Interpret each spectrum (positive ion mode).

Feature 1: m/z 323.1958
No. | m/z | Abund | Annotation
1 | 70.0655 | 6 | C4H8N+
2 | 98.0601 | 8 | C5H8NO+
3 | 122.0965 | 29 | C8H12N+
4 | 164.1071 | 8 | C10H14NO+
5 | 180.1020 | 7 | C10H14NO2+
6 | 182.1177 | 100 | C10H16NO2+
7 | 183.1211 | 4 | 
8 | 263.1753 | 15 | C15H23N2O2+ (loss of C2H4O2)
9 | 305.1851 | 4 | C17H25N2O3+ (loss of H2O)
10 | 323.1974 | 16 | C17H27N2O4+ (precursor)
Interpretation: Tentative composition C17H27N2O4+. Retention 2.7 min.

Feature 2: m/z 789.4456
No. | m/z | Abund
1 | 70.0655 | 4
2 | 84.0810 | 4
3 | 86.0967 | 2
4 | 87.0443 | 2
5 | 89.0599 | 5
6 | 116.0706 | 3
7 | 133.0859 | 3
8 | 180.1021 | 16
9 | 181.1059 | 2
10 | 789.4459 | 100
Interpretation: Small ions: 116.0706 C5H10NO2+, 89.0599 C4H9O2+, 87.0443 C4H7O2+, 86.0967 C5H12N+, 84.0810 C5H10N+, 70.0655 C4H8N+. Commonly read as 89.0599 (polyethylene glycol unit), 84.0810 (lysine or pipecolate immonium), 70.0655 (proline immonium), though other structures fit. No confident formula. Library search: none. Retention 2.7 min.

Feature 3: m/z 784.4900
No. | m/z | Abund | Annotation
1 | 73.0651 | 3 | 
2 | 87.0442 | 20 | C4H7O2+
3 | 89.0598 | 100 | C4H9O2+ (*CCOCCO)
4 | 107.0703 | 2 | 
5 | 117.0911 | 2 | 
6 | 131.0703 | 5 | C6H11O3+
7 | 133.0860 | 56 | 
8 | 175.0967 | 3 | 
9 | 177.1122 | 14 | C8H17O4+ (*CCOCCOCCOCCO)
10 | 447.3473 | 2 | 
Interpretation: [M+NH4]+ of C34H70O18, probably HO-PEG17-OH, OCCOCCOCCOCCOCCOCCOCCOCCOCCOCCOCCOCCOCCOCCOCCOCCOCCO. Likely class: Organooxygen compounds. Retention 2.7 min.
Ranked candidates for C34H70O18 [M+NH4]+: HO-PEG17-OH, OCCOCCOCCOCCOCCOCCOCCOCCOCCOCCOCCOCCOCCOCCOCCOCCOCCO (0.87); other (0.13)

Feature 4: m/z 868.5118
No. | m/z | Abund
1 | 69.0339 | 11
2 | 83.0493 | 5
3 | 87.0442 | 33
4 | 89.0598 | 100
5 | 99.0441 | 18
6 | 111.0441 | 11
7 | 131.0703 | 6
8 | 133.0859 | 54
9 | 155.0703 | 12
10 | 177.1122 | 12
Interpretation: Small ions: 89.0598 C4H9O2+, 87.0442 C4H7O2+, 69.0339 C4H5O+. Commonly read as 89.0598 (polyethylene glycol unit), though other structures fit. No confident formula. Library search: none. Retention 2.7 min.

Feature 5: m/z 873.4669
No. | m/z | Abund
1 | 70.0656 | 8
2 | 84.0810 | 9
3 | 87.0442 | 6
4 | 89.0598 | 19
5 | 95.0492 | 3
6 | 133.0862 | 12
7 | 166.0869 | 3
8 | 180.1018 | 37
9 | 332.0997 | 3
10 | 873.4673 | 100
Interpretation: Small ions: 89.0598 C4H9O2+, 87.0442 C4H7O2+, 84.0810 C5H10N+, 70.0656 C4H8N+. Commonly read as 89.0598 (polyethylene glycol unit), 84.0810 (lysine or pipecolate immonium), 70.0656 (proline immonium), though other structures fit. No confident formula. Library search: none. Retention 2.7 min.

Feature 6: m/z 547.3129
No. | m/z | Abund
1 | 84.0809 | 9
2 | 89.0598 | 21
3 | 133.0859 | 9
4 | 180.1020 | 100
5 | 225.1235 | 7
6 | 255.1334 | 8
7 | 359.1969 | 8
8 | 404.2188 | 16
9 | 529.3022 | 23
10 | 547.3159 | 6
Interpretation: Mass differences fit H2O to 529.3022. Small ions: 89.0598 C4H9O2+, 84.0809 C5H10N+. Commonly read as 89.0598 (polyethylene glycol unit), though other structures fit. Formula candidates: C28H43N4O7+ 0.29. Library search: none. Retention 2.7 min.

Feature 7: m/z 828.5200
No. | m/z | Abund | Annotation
1 | 73.0651 | 3 | 
2 | 87.0442 | 21 | C4H7O2+
3 | 89.0598 | 100 | C4H9O2+ (*CCOCCO)
4 | 107.0703 | 3 | 
5 | 117.0910 | 3 | 
6 | 131.0703 | 6 | C6H11O3+
7 | 133.0859 | 55 | 
8 | 175.0965 | 3 | 
9 | 177.1122 | 14 | C8H17O4+ (*CCOCCOCCOCCO)
10 | 447.3471 | 3 | 
Interpretation: [M+NH4]+ of C36H74O19, probably OCCOCCOCCOCCOCCOCCOCCOCCOCCOCCOCCOCCOCCOCCOCCOCCOCCOCCO. Likely class: Organooxygen compounds. Retention 2.8 min.
Ranked candidates for C36H74O19 [M+NH4]+: OCCOCCOCCOCCOCCOCCOCCOCCOCCOCCOCCOCCOCCOCCOCCOCCOCCOCCO (0.70); other (0.30)

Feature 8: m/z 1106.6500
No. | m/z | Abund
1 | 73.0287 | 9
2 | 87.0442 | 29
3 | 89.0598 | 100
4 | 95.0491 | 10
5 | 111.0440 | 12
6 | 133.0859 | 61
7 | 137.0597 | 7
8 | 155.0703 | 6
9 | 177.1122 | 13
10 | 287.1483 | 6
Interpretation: Small ions: 89.0598 C4H9O2+, 87.0442 C4H7O2+, 73.0287 C3H5O2+. Commonly read as 89.0598 (polyethylene glycol unit), though other structures fit. No confident formula. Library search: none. Retention 2.8 min.

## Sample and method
MS platform: Q Exactive
Run type: blank
Method: C18 positive ESI, Q Exactive
Study: Amerindians UrbanizationGradient
MassIVE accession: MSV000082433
